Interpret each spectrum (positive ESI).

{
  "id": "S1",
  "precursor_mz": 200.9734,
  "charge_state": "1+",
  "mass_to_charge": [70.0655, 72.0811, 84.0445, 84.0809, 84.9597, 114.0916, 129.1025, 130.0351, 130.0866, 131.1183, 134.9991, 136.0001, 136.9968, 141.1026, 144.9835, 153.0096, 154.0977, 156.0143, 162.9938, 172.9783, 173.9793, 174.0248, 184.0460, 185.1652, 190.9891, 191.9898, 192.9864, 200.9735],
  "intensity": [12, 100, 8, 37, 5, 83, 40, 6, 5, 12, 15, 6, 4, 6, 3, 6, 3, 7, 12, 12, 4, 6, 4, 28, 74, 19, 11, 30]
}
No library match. Formula: undetermined. Precursor loses CO to 172.9783. RT = 0.2 min

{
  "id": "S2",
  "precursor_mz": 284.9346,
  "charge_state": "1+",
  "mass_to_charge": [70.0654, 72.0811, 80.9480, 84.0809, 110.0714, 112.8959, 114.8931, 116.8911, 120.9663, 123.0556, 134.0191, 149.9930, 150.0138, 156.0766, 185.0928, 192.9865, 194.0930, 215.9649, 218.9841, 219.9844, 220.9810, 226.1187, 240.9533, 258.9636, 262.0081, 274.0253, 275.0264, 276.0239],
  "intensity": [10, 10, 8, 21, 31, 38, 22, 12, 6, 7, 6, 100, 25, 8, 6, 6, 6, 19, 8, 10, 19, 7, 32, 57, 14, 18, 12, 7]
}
Likely inorganic or metal-containing ion. This scan alone may not settle the call. RT = 0.2 min

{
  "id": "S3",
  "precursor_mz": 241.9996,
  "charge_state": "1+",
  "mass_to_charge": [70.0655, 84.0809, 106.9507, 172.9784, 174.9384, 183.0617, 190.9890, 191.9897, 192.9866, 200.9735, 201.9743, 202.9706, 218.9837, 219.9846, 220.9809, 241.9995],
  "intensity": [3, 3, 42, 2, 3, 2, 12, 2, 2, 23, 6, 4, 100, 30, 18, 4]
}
Likely inorganic or metal-containing ion. RT = 0.2 min

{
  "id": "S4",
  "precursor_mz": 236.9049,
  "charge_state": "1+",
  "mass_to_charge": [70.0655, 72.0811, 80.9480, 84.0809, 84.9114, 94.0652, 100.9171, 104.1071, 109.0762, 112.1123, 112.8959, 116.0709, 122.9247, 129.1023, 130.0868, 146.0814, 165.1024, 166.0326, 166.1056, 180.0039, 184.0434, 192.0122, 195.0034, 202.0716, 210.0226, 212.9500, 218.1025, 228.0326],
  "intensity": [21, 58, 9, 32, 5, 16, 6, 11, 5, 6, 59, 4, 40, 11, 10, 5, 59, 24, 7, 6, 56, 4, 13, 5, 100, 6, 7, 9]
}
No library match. Formula: undetermined. RT = 0.2 min

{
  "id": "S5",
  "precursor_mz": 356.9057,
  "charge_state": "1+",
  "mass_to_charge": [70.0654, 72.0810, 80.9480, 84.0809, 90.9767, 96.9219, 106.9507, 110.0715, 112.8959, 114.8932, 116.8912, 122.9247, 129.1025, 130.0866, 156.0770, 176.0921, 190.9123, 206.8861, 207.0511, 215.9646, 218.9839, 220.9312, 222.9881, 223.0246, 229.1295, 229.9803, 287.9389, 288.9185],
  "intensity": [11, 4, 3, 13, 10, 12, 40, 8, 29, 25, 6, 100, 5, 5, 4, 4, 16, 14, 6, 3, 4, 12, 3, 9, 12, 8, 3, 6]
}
Likely inorganic or metal-containing ion. RT = 0.2 min

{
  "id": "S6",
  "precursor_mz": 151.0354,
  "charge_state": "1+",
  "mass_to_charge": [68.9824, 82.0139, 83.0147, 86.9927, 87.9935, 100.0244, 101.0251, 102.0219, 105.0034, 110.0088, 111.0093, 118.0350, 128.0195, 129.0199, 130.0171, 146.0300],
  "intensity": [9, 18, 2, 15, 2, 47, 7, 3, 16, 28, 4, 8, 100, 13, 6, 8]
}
Probably not a sample metabolite as such: magnesium adduct ion, MgC5H7N2O2+. RT = 0.2 min

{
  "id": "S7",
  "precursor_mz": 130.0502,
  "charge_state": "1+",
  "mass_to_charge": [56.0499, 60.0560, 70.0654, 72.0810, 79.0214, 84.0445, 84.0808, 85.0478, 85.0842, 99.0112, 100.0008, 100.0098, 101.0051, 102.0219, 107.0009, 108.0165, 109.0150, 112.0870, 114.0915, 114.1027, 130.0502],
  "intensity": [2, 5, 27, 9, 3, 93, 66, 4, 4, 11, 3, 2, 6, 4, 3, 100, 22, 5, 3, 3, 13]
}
The ion is C5H8NO3+. RT = 0.3 min

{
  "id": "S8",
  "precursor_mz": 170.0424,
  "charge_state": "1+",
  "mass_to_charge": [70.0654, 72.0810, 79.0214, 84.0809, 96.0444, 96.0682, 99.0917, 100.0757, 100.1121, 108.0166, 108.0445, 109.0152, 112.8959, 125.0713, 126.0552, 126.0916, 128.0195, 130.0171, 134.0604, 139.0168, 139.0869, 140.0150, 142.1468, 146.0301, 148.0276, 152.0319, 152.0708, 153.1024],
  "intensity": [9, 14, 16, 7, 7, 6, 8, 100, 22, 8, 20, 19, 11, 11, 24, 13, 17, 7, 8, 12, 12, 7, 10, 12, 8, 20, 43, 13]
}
Best ion formula, uncertain: C5H9NNaO4+. This scan alone may not settle the call. Some main peaks are unassigned, so the spectrum may be mixed. RT = 0.3 min

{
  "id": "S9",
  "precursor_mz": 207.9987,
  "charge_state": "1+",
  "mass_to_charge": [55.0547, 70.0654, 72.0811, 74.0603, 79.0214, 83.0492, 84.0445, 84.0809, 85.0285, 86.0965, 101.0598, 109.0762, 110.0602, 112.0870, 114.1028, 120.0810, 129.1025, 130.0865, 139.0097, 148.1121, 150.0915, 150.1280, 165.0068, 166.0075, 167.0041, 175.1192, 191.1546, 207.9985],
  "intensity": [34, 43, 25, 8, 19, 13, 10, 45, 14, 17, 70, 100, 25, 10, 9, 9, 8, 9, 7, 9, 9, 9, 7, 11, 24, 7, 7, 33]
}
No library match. Formula: undetermined. Fragments with one fitting formula: 85.0285 C4H5O2+. RT = 0.3 min

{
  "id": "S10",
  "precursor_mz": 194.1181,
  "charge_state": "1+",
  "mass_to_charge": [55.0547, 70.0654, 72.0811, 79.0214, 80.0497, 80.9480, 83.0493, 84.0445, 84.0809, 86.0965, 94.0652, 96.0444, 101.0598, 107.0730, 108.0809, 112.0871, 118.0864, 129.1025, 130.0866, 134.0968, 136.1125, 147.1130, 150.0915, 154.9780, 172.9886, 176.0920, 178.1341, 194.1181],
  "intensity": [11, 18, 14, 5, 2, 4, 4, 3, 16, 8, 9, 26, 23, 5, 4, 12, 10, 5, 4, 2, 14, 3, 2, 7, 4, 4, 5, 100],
  "assignment": ["C4H7+", "C4H8N+", "C4H10N+", "", "C5H6N+", "", "C5H7O+", "C4H6NO+", "C5H10N+", "C5H12N+", "C6H8N+", "C5H6NO+ (C6H10O lost)", "C5H9O2+ (C6H7N lost)", "C7H9N+•", "C7H10N+ (C4H6O2 lost)", "", "C5H12NO2+ (C6H4 lost)", "", "C6H12NO2+ (C5H4 lost)", "C9H12N+ (C2H4O2 lost)", "C9H14N+ (C2H2O2 lost)", "", "C9H12NO+ (C2H4O lost)", "", "", "", "", "precursor"]
}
Best ion formula, uncertain: C11H16NO2+. RT = 0.3 min

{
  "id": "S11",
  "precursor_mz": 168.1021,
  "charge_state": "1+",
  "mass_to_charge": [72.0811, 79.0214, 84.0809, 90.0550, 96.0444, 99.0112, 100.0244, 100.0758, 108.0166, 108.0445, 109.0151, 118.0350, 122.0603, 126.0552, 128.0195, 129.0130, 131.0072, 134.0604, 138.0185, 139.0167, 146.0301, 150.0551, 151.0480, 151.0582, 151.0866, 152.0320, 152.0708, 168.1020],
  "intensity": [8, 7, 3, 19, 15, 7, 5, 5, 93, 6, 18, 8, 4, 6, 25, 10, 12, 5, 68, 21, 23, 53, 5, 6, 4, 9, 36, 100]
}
The ion is C9H14NO2+. This scan alone may not settle the call. Some main peaks are unassigned, so the spectrum may be mixed. RT = 0.3 min

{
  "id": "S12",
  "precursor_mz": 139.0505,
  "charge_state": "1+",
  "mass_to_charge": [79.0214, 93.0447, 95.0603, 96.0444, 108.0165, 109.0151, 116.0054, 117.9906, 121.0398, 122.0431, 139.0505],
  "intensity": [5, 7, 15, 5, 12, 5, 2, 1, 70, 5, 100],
  "assignment": ["", "C5H5N2+ (CH2O2 lost)", "C5H7N2+ (CO2 lost)", "C5H6NO+ (HNCO lost)", "", "", "", "", "C6H5N2O+ (H2O lost)", "", "precursor"]
}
Likely Urocanic acid, O=C(O)C=Cc1cnc[nH]1 (C6H6N2O2, [M+H]+). Likely class: Azoles. RT = 0.3 min.
Chance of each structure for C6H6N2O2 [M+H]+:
Urocanic acid, O=C(O)C=Cc1cnc[nH]1: 0.88
not listed: 0.12

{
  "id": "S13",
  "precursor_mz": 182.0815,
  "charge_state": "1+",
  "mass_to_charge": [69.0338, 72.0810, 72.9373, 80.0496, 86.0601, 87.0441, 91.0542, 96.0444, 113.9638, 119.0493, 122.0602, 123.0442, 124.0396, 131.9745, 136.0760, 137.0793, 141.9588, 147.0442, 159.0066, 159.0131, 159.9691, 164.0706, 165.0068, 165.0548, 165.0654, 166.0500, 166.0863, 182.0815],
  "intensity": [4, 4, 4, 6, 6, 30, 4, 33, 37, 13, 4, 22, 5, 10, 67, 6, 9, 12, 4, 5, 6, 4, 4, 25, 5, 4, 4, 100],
  "assignment": ["C4H5O+", "", "", "C5H6N+", "C4H8NO+ (C5H4O2 lost)", "C4H7O2+ (C5H5NO lost)", "C7H7+ (C2H5NO3 lost)", "C5H6NO+ (C4H6O2 lost)", "", "C8H7O+ (CH5NO2 lost)", "C7H8NO+ (C2H4O2 lost)", "C7H7O2+ (C2H5NO lost)", "C6H6NO2+ (C3H6O lost)", "", "C8H10NO+ (CH2O2 lost)", "", "", "C9H7O2+ (H2O + NH3 lost)", "", "", "", "C9H10NO2+ (H2O lost)", "", "C9H9O3+ (NH3 lost)", "", "C8H8NO3+ (CH4 lost)", "", "precursor"]
}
Tentatively Tyrosine, NC(Cc1ccc(O)cc1)C(=O)O (C9H11NO3, [M+H]+). RT = 0.3 min.
Chance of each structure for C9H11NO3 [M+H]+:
Tyrosine, NC(Cc1ccc(O)cc1)C(=O)O: 0.67
not listed: 0.33

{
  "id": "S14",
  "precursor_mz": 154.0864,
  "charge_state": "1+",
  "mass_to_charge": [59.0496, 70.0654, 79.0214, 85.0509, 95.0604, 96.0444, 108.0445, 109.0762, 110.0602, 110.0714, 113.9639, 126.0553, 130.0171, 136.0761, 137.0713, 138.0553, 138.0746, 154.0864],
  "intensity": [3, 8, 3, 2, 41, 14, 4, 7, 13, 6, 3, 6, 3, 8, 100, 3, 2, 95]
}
Best ion formula, uncertain: C8H12NO2+. RT = 0.3 min

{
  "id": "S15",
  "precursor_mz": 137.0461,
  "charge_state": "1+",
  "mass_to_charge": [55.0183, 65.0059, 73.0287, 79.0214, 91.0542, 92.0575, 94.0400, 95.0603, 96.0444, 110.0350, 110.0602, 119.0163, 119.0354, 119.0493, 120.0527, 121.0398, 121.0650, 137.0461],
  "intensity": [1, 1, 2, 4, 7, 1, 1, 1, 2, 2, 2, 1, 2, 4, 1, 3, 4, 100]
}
C5H5N4O+; most likely C5H4N4O as [M+H]+. No structure assigned. RT = 0.4 min

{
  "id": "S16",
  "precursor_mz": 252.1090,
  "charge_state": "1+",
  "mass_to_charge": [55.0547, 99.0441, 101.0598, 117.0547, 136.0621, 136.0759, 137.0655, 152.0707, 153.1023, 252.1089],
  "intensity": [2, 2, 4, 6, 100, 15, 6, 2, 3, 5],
  "assignment": ["", "", "", "C5H9O3+", "C5H6N5+", "C8H10NO+", "", "", "", "precursor"]
}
Tentatively Deoxyadenosine, Nc1ncnc2c1ncn2C1CC(O)C(CO)O1 (C10H13N5O3, [M+H]+). RT = 0.4 min.
Chance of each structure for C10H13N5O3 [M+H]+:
Deoxyadenosine, Nc1ncnc2c1ncn2C1CC(O)C(CO)O1: 0.54
5'-deoxyadenosine, CC1OC(n2cnc3c(N)ncnc32)C(O)C1O: 0.05
not listed: 0.41

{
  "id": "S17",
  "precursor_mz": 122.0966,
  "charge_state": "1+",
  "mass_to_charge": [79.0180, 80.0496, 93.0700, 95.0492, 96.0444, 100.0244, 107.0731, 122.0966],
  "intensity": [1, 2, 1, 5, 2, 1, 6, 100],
  "assignment": ["", "C5H6N+ (C3H6 lost)", "C7H9+ (CH3N lost)", "", "", "", "C7H9N+•", "precursor"]
}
C8H12N+; most likely C8H11N as [M+H]+. No structure assigned. RT = 0.4 min

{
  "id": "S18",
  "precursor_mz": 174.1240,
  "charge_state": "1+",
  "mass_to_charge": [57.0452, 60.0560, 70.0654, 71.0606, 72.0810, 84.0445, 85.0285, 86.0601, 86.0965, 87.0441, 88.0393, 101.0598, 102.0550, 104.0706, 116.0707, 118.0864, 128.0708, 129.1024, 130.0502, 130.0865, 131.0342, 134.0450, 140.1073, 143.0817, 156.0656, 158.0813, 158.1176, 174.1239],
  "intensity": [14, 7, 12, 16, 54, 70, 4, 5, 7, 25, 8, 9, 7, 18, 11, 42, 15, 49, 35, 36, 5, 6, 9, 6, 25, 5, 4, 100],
  "assignment": ["C2H5N2+", "", "C4H8N+", "C3H7N2+", "C4H10N+", "C4H6NO+ (C3H10N2O lost)", "C4H5O2+ (C3H11N3 lost)", "C4H8NO+ (C3H8N2O lost)", "C5H12N+ (C2H4N2O2 lost)", "C4H7O2+ (C3H9N3 lost)", "C3H6NO2+ (C4H10N2 lost)", "C5H9O2+ (C2H7N3 lost)", "C4H8NO2+ (C3H8N2 lost)", "C4H10NO2+ (C3H6N2 lost)", "C5H10NO2+ (C2H6N2 lost)", "C5H12NO2+ (C2H4N2 lost)", "C6H10NO2+ (CH6N2 lost)", "C6H13N2O+ (CH3NO lost)", "", "C6H12NO2+ (CH4N2 lost)", "", "", "", "C6H11N2O2+ (CH5N lost)", "", "", "", "precursor"]
}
C7H16N3O2+; most likely C7H15N3O2 as [M+H]+. No structure assigned. Likely class: Carboxylic acids and derivatives. RT = 0.4 min.
Chance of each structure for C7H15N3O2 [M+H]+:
CN=C(N)NC(C(=O)O)C(C)C (in silico): 0.05
CN=C(NC)NCCCC(=O)O (in silico): 0.04
NIO, CC(=N)NCCCC(N)C(=O)O: 0.04
not listed: 0.87

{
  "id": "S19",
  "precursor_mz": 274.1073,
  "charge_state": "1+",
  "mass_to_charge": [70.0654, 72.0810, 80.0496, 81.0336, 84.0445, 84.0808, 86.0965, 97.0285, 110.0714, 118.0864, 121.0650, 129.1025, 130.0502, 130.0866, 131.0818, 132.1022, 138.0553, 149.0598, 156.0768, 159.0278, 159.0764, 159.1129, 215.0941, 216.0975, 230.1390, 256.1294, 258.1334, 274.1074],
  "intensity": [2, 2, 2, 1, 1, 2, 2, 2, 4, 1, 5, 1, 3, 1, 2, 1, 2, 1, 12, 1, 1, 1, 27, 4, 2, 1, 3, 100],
  "assignment": ["C4H8N+", "C4H10N+", "C5H6N+", "C5H5O+", "C4H6NO+", "C5H10N+", "", "C5H5O2+", "", "", "C8H9O+", "", "C5H8NO3+", "", "", "", "C7H8NO2+", "", "", "", "", "", "C13H13NO2+•", "", "", "", "", "precursor"]
}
Best ion formula, uncertain: C15H16NO4+. This scan alone may not settle the call. RT = 0.4 min.
Chance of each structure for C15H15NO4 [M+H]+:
Zelandopam, Oc1ccc(C2CNCc3c2ccc(O)c3O)cc1O: 0.18
not listed: 0.82
